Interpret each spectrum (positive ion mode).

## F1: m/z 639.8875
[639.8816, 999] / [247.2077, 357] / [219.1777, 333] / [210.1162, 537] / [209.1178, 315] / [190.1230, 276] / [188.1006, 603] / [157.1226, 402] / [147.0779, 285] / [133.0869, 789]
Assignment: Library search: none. No confident formula. Fragments with one fitting formula: 157.1226 C9H17O2+, 133.0869 C6H13O3+. Commonly read as 133.0869 (polyethylene glycol unit), though other structures fit. Retention time: 427 s.

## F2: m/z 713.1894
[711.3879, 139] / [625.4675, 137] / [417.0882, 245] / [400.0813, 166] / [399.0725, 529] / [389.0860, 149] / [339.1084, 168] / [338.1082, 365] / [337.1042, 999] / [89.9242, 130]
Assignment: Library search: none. Ranked ion formulas (unconfirmed): C23H41N2O21S+ 0.09. Losses from the precursor: C12H20O10 to 389.0860. Retention time: 391 s.

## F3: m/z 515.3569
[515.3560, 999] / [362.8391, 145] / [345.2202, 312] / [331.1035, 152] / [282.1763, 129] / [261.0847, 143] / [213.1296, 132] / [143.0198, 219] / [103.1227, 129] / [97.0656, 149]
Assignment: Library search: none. No confident formula. Fragments with one fitting formula: 103.1227 C5H15N2+, 97.0656 C6H9O+. Retention time: 512 s.

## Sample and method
Source: Mus musculus
MS platform: maXis
Health: healthy
Extract: ethanol-water (9:1)
Genotype: germ free
Sex: female
Method: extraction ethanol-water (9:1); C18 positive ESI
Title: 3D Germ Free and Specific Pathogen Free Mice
